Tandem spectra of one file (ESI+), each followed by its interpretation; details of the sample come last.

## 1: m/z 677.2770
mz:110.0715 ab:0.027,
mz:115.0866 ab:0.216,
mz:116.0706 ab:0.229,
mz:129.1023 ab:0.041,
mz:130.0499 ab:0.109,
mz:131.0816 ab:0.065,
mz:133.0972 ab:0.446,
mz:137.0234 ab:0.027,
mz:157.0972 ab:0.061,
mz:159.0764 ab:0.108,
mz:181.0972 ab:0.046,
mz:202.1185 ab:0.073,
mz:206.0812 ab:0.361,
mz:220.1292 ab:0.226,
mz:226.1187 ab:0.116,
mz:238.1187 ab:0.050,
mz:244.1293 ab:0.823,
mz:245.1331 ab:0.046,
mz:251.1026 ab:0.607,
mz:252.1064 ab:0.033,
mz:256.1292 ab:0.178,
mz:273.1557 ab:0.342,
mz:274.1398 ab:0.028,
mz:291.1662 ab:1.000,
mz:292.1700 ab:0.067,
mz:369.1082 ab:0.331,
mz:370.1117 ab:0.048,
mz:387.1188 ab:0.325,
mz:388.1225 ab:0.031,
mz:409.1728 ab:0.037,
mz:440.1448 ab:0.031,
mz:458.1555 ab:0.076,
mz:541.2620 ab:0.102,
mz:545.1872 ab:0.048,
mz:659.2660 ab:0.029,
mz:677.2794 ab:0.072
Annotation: Fragments with one fitting formula: 159.0764 C6H11N2O3+, 157.0972 C7H13N2O2+, 133.0972 C5H13N2O2+, 131.0816 C5H11N2O2+, 130.0499 C5H8NO3+, 116.0706 C5H10NO2+, 115.0866 C5H11N2O+. No confident formula. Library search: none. Retention time: 2.7 min.

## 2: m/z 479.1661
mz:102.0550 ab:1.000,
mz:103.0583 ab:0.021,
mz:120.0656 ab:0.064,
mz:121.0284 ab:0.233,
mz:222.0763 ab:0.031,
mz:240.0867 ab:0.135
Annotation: Formula candidates: C22H27N2O10+ (94% of fragment height). If C22H27N2O10+: peaks explained: 240.0867 C11H14NO5+, 121.0284 C7H5O2+, 120.0656 C4H10NO3+, 102.0550 C4H8NO2+. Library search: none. Retention time: 1.7 min.

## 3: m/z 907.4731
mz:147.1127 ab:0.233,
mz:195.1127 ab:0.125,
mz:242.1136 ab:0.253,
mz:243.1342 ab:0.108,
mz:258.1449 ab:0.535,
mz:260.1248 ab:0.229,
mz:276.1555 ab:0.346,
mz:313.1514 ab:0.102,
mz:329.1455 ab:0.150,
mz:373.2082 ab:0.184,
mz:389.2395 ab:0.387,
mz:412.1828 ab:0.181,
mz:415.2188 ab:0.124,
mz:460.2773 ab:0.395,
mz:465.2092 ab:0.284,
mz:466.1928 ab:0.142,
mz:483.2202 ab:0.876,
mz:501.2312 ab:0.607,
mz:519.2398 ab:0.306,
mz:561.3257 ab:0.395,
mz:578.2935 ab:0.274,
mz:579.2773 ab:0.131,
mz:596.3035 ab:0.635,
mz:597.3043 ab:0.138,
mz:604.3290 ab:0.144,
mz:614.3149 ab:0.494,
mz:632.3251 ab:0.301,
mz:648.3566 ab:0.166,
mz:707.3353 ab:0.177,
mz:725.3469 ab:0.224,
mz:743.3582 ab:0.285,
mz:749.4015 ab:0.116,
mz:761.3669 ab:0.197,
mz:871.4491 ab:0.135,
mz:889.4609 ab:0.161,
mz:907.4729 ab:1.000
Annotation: Neutral losses: H2O to 889.4609, 2 H2O to 871.4491. Fragments with one fitting formula: 147.1127 C6H15N2O2+. No confident formula. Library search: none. Retention time: 1.6 min.

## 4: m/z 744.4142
mz:102.0549 ab:0.032,
mz:148.0604 ab:0.051 C5H10NO4+,
mz:157.1336 ab:0.028,
mz:171.1128 ab:0.146 C8H15N2O2+,
mz:185.1285 ab:0.082 C9H17N2O2+,
mz:187.0713 ab:0.061 C7H11N2O4+,
mz:199.1804 ab:0.110 C11H23N2O+,
mz:219.0976 ab:0.090 C8H15N2O5+,
mz:227.1754 ab:0.154 C12H23N2O2+,
mz:243.1340 ab:0.137,
mz:272.1604 ab:0.050,
mz:298.2124 ab:0.047 C15H28N3O3+,
mz:300.1554 ab:1.000,
mz:301.1589 ab:0.055,
mz:332.1821 ab:0.035,
mz:367.2340 ab:0.053,
mz:368.2180 ab:0.161,
mz:371.1927 ab:0.130,
mz:385.2446 ab:0.280,
mz:386.2478 ab:0.031,
mz:395.2287 ab:0.054,
mz:413.2396 ab:0.753,
mz:414.2427 ab:0.085,
mz:439.2546 ab:0.062,
mz:453.3065 ab:0.032,
mz:456.2815 ab:0.071,
mz:466.2660 ab:0.041,
mz:480.3184 ab:0.034,
mz:481.3017 ab:0.149,
mz:484.2767 ab:0.182,
mz:485.2797 ab:0.030,
mz:498.3286 ab:0.177,
mz:526.3236 ab:0.091,
mz:552.3391 ab:0.041,
mz:569.3662 ab:0.037,
mz:597.3607 ab:0.036
Annotation: Best ion formula, uncertain: C33H58N7O12+. (p = 0.58). Retention time: 2.9 min.

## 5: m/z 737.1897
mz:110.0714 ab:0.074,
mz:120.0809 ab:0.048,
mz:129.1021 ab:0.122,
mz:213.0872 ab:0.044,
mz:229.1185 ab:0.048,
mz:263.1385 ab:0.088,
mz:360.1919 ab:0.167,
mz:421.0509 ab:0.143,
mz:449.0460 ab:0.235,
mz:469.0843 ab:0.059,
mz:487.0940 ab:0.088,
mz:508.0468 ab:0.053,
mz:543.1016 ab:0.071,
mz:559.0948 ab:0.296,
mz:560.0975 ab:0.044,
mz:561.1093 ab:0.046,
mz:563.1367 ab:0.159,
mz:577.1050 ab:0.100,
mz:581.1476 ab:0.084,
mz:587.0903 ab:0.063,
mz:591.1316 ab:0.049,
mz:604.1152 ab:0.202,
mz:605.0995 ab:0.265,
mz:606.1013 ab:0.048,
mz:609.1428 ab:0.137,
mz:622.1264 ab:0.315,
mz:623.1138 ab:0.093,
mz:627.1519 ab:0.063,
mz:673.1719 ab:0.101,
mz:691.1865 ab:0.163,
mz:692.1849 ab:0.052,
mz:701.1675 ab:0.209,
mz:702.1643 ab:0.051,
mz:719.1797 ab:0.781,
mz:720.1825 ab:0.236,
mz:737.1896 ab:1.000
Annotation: Neutral losses: H2O to 719.1797, 2 H2O to 701.1675, CH2O2 to 691.1865, CH2O2 + H2O to 673.1719. Fragments with one fitting formula: 120.0809 C8H10N+. Formula candidates: C28H37N2O21+ (100% of fragment height). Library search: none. Retention time: 2.7 min.

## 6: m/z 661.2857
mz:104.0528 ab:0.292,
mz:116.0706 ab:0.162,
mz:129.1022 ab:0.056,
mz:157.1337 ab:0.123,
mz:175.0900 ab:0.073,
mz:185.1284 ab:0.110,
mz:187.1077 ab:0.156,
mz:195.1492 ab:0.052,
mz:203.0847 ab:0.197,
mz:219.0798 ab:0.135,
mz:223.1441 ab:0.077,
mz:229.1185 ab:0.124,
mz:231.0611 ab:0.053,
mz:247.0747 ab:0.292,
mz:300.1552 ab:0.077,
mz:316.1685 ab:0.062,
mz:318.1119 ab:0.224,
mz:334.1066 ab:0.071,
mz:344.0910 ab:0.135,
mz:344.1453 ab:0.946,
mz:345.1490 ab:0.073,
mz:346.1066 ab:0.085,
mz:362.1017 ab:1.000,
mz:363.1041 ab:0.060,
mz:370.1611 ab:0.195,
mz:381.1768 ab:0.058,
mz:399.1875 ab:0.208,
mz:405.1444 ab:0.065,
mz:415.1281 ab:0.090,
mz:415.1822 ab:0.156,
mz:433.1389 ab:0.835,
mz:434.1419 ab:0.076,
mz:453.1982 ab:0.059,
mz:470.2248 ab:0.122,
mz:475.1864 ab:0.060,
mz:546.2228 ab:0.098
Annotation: Fragments with one fitting formula: 157.1337 C8H17N2O+, 116.0706 C5H10NO2+. Formula candidates: C27H45N6O11S+ (100% of fragment height). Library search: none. Retention time: 2.2 min.

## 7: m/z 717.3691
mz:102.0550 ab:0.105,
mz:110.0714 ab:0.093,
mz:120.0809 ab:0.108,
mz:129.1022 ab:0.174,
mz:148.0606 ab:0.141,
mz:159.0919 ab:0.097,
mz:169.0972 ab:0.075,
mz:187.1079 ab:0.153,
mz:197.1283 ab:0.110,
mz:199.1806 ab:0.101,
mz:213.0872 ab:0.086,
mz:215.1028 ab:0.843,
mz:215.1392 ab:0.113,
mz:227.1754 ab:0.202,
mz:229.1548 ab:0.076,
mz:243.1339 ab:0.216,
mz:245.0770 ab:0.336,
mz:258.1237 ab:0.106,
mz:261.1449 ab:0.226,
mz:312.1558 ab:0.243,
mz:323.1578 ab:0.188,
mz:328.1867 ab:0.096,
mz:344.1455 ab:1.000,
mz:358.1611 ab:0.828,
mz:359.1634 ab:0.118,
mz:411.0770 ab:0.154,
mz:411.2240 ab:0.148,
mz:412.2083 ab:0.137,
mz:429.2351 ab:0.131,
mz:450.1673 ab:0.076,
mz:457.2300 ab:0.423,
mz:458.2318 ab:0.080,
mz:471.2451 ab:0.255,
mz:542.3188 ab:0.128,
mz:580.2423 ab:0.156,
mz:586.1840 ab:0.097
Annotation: Fragments with one fitting formula: 159.0919 C10H11N2+, 120.0809 C8H10N+, 102.0550 C4H8NO2+. No confident formula. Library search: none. Retention time: 2.7 min.

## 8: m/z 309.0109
mz:123.0804 ab:0.036,
mz:184.1081 ab:0.024,
mz:233.0128 ab:0.443 C9H5N4O2S+ loss of C2H4OS,
mz:243.9361 ab:0.021,
mz:261.0077 ab:1.000,
mz:262.0117 ab:0.069,
mz:280.0085 ab:0.021,
mz:309.0111 ab:0.368 C11H9N4O3S2+ (precursor)
Annotation: Best ion formula, uncertain: C11H9N4O3S2+. Another ion of the same compound would help confirm this. (p = 0.63). Retention time: 1.6 min.

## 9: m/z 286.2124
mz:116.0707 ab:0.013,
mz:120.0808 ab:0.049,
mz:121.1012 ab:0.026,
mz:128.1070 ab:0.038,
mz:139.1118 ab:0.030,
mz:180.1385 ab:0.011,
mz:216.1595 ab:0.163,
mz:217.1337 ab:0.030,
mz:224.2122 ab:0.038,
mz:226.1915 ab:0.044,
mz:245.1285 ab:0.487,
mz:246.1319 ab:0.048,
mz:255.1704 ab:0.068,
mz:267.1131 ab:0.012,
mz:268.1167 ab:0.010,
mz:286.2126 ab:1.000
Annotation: Neutral losses: CH5N to 255.1704. Fragments with one fitting formula: 139.1118 C9H15O+, 121.1012 C9H13+, 120.0808 C8H10N+. No confident formula. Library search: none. Retention time: 2.6 min.

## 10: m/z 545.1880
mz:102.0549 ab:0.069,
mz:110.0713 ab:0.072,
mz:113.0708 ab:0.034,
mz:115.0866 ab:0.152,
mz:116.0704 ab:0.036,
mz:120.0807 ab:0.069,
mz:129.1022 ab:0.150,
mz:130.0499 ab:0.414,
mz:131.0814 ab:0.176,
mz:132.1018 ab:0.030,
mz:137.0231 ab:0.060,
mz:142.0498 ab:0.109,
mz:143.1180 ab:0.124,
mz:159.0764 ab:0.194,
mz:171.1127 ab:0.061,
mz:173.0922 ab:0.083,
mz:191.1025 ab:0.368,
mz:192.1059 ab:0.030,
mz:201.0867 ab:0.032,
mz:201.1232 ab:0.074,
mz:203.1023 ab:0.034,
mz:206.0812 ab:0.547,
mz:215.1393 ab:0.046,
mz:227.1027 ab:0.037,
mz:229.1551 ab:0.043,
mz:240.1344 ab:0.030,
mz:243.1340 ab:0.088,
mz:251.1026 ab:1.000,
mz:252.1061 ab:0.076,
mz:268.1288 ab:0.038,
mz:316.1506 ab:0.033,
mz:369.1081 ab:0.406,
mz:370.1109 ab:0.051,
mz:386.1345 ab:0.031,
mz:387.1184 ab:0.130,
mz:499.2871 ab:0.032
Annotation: Fragments with one fitting formula: 159.0764 C6H11N2O3+, 143.1180 C7H15N2O+, 142.0498 C6H8NO3+, 131.0814 C5H11N2O2+, 130.0499 C5H8NO3+, 120.0807 C8H10N+, 115.0866 C5H11N2O+, 110.0713 C5H8N3+, 102.0549 C4H8NO2+. No confident formula. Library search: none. Retention time: 2.8 min.

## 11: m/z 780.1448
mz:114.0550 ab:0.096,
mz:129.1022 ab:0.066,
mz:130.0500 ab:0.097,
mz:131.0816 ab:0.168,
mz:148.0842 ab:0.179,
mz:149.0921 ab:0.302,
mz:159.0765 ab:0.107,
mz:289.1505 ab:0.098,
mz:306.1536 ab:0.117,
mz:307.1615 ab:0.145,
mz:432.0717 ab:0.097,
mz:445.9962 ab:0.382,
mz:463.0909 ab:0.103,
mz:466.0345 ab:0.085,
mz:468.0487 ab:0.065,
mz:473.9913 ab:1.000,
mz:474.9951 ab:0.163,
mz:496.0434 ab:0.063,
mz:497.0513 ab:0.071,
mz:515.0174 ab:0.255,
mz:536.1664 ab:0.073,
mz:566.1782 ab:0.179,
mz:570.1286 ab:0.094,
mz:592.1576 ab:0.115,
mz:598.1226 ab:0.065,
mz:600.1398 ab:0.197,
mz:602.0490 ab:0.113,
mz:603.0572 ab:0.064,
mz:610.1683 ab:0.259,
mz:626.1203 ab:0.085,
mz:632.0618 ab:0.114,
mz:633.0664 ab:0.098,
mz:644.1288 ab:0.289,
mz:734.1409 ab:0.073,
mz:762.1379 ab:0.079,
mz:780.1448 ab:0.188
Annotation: Fragments with one fitting formula: 159.0765 C6H11N2O3+, 149.0921 C5H13N2O3+, 131.0816 C5H11N2O2+, 130.0500 C5H8NO3+, 114.0550 C5H8NO2+. No confident formula. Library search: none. Retention time: 2.5 min.

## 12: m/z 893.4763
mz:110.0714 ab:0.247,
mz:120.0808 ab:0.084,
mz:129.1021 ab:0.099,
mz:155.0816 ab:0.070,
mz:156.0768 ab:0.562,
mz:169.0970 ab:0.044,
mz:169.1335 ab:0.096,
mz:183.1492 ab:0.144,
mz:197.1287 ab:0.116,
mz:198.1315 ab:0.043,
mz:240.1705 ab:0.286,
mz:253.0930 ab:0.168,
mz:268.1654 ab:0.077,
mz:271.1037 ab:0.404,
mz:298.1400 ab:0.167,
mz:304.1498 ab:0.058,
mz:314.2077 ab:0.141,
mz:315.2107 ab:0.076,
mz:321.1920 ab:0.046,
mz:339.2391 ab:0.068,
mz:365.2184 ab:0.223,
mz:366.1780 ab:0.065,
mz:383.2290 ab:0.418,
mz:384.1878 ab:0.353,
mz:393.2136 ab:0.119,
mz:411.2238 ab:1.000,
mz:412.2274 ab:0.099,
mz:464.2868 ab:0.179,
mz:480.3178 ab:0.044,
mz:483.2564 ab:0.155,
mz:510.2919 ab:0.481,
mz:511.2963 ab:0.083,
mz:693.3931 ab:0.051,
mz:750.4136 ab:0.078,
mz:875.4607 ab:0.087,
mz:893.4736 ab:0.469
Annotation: Fragments with one fitting formula: 155.0816 C7H11N2O2+, 120.0808 C8H10N+. No confident formula. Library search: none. Retention time: 2.9 min.

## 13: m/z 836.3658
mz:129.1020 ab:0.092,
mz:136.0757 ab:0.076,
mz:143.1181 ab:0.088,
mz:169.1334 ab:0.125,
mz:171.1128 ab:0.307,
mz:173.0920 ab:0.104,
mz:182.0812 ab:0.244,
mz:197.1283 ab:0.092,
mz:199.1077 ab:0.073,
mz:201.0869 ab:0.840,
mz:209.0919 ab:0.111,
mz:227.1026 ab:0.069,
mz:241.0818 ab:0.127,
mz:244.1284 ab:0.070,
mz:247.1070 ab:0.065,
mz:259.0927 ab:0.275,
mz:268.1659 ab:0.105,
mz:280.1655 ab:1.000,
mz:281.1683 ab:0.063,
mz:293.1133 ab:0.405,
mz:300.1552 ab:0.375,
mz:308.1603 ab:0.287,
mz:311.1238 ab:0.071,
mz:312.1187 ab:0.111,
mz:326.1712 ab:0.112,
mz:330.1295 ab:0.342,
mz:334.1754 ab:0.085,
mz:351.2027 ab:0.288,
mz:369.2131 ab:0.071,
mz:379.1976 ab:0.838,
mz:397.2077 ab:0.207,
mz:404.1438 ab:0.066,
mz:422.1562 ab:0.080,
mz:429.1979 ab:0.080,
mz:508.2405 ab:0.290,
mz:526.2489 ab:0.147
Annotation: Fragments with one fitting formula: 173.0920 C7H13N2O3+, 143.1181 C7H15N2O+. No confident formula. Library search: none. Retention time: 2.2 min.

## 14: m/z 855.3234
mz:115.0866 ab:0.038,
mz:129.1022 ab:0.028,
mz:130.0499 ab:0.112 C5H8NO3+,
mz:131.0815 ab:0.298 C5H11N2O2+,
mz:149.0921 ab:0.210 C5H13N2O3+,
mz:154.0498 ab:0.036,
mz:159.0764 ab:0.159 C6H11N2O3+,
mz:206.0812 ab:0.272 C11H12NO3+,
mz:229.1546 ab:0.020,
mz:251.1026 ab:0.708,
mz:252.1057 ab:0.045,
mz:289.1507 ab:0.091,
mz:307.1611 ab:0.089,
mz:369.1081 ab:0.539,
mz:370.1100 ab:0.057,
mz:386.1346 ab:0.023,
mz:387.1187 ab:1.000,
mz:388.1222 ab:0.104,
mz:404.1457 ab:0.027,
mz:409.1710 ab:0.035,
mz:413.1549 ab:0.031,
mz:458.1563 ab:0.063,
mz:517.1910 ab:0.034,
mz:527.1767 ab:0.038,
mz:531.1603 ab:0.074,
mz:545.1876 ab:0.122,
mz:549.1714 ab:0.147,
mz:550.1727 ab:0.025
Annotation: Best ion formula, uncertain: C40H48N8NaO12+. Another ion of the same compound would help confirm this. (p = 0.61). Retention time: 2.4 min.

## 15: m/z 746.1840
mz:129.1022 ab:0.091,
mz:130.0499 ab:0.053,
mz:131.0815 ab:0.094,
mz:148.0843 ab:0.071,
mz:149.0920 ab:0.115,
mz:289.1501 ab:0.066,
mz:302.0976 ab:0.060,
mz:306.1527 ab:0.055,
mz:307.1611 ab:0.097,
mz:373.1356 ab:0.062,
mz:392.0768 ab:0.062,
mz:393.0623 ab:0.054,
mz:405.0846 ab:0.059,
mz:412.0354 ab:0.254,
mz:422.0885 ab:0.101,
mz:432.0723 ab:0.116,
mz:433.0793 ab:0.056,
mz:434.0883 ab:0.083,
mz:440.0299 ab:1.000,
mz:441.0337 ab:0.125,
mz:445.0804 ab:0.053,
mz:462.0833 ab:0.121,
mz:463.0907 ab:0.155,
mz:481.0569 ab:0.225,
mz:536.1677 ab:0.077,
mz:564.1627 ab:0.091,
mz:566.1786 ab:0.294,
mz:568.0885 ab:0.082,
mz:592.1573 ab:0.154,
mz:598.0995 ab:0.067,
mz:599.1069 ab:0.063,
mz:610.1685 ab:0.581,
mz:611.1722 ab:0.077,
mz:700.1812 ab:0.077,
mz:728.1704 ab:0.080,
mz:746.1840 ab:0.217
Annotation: Fragments with one fitting formula: 149.0920 C5H13N2O3+, 131.0815 C5H11N2O2+, 130.0499 C5H8NO3+. Formula candidates: C24H36N5O22+ (100% of fragment height). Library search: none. Retention time: 2.4 min.

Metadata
Sample origin: Streptomyces sp.
Acquired on: Q Exactive
Preparation in this study: Strains grown 14 days at 28 C on solid ISP-2 in 96-deep-well plates, extracted with methanol by sonication, dried, redissolved in 50% methanol. Kinetex C18 UHPLC, Q Exactive, positive mode DDA.
Study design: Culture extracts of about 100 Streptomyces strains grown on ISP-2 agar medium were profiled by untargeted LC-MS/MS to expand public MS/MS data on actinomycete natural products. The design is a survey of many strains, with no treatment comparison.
This injection: medium: ISP-2 agar; extract: methanol; material: culture extract; time: 14 days; method: C18 reversed phase, positive mode DDA, Q Exactive
Title: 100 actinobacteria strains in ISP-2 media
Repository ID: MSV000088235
